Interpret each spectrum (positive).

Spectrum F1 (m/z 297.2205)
114.953:6
145.935:6
157.102:7 "C12H13+"
159.117:8 "C12H15+"
171.116:12 "C13H15+"
197.133:10 "C15H17+"
232.928:10
237.167:7
239.178:7 "C18H23+"
279.210:12 "C21H27+"
297.221:100 "C21H29O+ (precursor)"
Call: Best ion formula, uncertain: C21H29O+. Estimated probability 0.66. Retention time: 4.3 min.
Candidates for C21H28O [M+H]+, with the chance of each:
C=C1C=C2CCC3C(C(=C)CC4(CC)C(=O)CCC34)C2CC1: 0.08
C=C1C=C2C=CC3C4CCC(=O)C4(C)CCC3C2(CC)CC1: 0.06
C=CC12CCC3C=C1CCC1C4CCC(=O)C4(C)CC(C3)C12: 0.05
other: 0.81

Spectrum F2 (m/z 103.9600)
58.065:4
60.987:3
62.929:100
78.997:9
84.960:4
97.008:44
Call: Reads as inorganic or metal-containing ion. Estimated probability 0.80. Retention time: 4.2 min.

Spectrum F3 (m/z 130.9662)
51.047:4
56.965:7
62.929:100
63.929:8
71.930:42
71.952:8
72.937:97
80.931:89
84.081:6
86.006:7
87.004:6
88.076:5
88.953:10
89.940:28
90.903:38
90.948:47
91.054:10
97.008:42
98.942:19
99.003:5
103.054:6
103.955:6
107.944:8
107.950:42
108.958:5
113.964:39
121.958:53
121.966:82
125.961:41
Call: Reads as inorganic or metal-containing ion. Estimated probability 0.80. Retention time: 3.9 min.

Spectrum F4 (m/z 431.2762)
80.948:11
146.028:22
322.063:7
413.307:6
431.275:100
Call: Best ion formula, uncertain: C24H40NaO5+. A better scan would help confirm this. Retention time: 4.3 min.

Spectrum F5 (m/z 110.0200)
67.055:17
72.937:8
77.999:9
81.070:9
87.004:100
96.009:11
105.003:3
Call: Formula: undetermined. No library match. Retention time: 4.1 min.

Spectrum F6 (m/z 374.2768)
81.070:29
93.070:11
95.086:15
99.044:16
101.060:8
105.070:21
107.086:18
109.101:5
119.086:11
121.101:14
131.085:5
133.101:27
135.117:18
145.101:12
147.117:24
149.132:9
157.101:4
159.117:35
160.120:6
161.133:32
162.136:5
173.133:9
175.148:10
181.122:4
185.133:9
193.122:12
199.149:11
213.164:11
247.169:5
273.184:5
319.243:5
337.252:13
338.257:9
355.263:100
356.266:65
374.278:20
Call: Composition C24H37O3+; not identified further. Class: Steroids and steroid derivatives. The selected precursor is its M+1 isotope peak. Estimated probability 0.98. Retention time: 4.3 min.

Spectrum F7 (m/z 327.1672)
55.031:3
59.025:3
146.046:3
202.083:39 "C10H13NNaO2+"
226.286:5
315.949:4
327.168:100 "C17H24N2NaO3+ (precursor)"
Call: Ion C17H24N2NaO3+, likely [M+Na]+ of C17H24N2O3; structure open. Estimated probability 0.70. Retention time: 3.9 min.

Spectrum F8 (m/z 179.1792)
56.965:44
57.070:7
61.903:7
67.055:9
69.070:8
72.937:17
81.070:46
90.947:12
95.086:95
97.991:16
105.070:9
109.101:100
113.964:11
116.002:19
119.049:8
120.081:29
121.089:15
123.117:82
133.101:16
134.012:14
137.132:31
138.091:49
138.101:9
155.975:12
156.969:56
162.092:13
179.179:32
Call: Mass differences fit C3H6 to 137.132, C4H8 to 123.117. Small ions: 137.132 C10H17+, 123.117 C9H15+, 109.101 C8H13+, 95.086 C7H11+, 81.070 C6H9+, 69.070 C5H9+, 67.055 C5H7+, 57.070 C4H9+. Formula candidates: C13H23+ 0.39. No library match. Retention time: 4.1 min.

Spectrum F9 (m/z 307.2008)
83.086:5 "C6H11+"
122.096:35 "C8H12N+"
126.091:8 "C7H12NO+"
164.107:10 "C10H14NO+"
182.117:100 "C10H16NO2+"
183.121:5
247.180:17 "C15H23N2O+"
307.201:8 "C17H27N2O3+ (precursor)"
Call: Best ion formula, uncertain: C17H27N2O3+. Estimated probability 0.51. Retention time: 4.1 min.

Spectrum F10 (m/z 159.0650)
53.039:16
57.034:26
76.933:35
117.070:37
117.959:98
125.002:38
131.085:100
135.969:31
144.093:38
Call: Best ion formula, uncertain: C7H11O4+. A better scan would help confirm this. Retention time: 4.2 min.

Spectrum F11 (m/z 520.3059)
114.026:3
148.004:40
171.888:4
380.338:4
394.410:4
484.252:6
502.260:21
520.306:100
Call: Best ion formula, uncertain: C27H47NNaO5S+. Estimated probability 0.51. Retention time: 4.2 min.
Candidates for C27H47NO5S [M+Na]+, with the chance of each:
CC1CCC2(C)C(C1)CC(O)C1C2CCC2(C)C(C(C)CCC(=O)NCCS(=O)(=O)O)CCC12: 0.07
CC(CCC(=O)NCCS(=O)(=O)O)C1CCC2C3CC(C)C4CC(O)CCC4(C)C3CCC12C: 0.03
other: 0.90

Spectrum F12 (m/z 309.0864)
263.054:4
263.081:98 "C16H11N2O2+"
264.085:10
281.092:41 "C16H13N2O3+"
309.086:100 "C17H13N2O4+ (precursor)"
Call: [M+H]+ of C17H12N2O4, probably Flazin, O=C(O)c1cc2c([nH]c3ccccc32)c(-c2ccc(CO)o2)n1. Estimated probability 0.75. Retention time: 3.8 min.
Candidates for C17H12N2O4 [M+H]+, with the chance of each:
Flazin, O=C(O)c1cc2c([nH]c3ccccc32)c(-c2ccc(CO)o2)n1: 0.75
other: 0.25

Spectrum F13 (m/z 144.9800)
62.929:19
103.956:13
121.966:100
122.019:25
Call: Reads as inorganic or metal-containing ion. Estimated probability 0.80. Retention time: 4.3 min.

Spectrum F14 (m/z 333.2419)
67.055:6 "C5H7+"
79.054:4 "C6H7+"
81.070:17 "C6H9+"
85.988:3
93.070:11 "C7H9+"
95.085:16 "C7H11+"
105.070:7 "C8H9+"
107.086:17 "C8H11+"
109.101:16 "C8H13+"
119.085:6 "C9H11+"
121.101:16 "C9H13+"
123.117:5 "C9H15+"
131.086:4 "C10H11+"
133.101:19 "C10H13+"
135.117:18 "C10H15+"
145.101:5 "C11H13+"
147.117:32 "C11H15+"
149.132:12 "C11H17+"
159.117:20 "C12H15+"
161.132:5 "C12H17+"
163.112:5 "C11H15O+"
171.117:5 "C13H15+"
173.132:6 "C13H17+"
175.111:4 "C12H15O+"
175.148:6 "C13H19+"
185.133:4
187.111:5 "C13H15O+"
197.133:4
203.144:3 "C14H19O+"
255.212:4
271.204:4
279.210:11
297.219:30
315.231:47 "C21H31O2+"
316.235:4
333.242:100 "C21H33O3+ (precursor)"
Call: Ion C21H33O3+, likely [M+H]+ of C21H32O3; structure open. Class: Steroids and steroid derivatives. Estimated probability 0.87. Retention time: 4.0 min.
Candidates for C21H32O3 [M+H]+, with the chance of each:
Alfaxalone, CC(=O)C1CCC2C3CCC4CC(O)CCC4(C)C3C(=O)CC12C: 0.30
CC(=O)C1=CCC2C3CCC4CC(O)C(O)CC4(C)C3CCC12C: 0.13
21-Hydroxypregnenolone, CC12CCC(O)CC1=CCC1C2CCC2(C)C(C(=O)CO)CCC12: 0.12
CC(=O)C1CCC2C3CC(O)=C4CC(O)CCC4(C)C3CCC12C: 0.08
other: 0.37

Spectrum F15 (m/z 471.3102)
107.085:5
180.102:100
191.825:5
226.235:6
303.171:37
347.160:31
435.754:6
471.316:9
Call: Best ion formula, uncertain: C29H43O5+. This ion alone may not settle the call. Some main peaks are unassigned, so the spectrum may be mixed. Retention time: 3.8 min.

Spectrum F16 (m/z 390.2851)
86.060:19 "C4H8NO+"
104.071:100 "C4H10NO2+"
131.055:4
295.755:6
372.262:5
Call: Best ion formula, uncertain: C20H40NO6+. Estimated probability 0.83. Retention time: 3.9 min.

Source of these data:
Source: Rattus norvegicus
Acquired on: Q Exactive
Study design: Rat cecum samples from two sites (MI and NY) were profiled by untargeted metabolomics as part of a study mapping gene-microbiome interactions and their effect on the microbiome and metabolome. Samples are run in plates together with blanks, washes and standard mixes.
Material: cecum
Method: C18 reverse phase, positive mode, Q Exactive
Extract: 50% MeOH
Setting: site MI
Project: CMI - SEED - Cecum Metabolomics
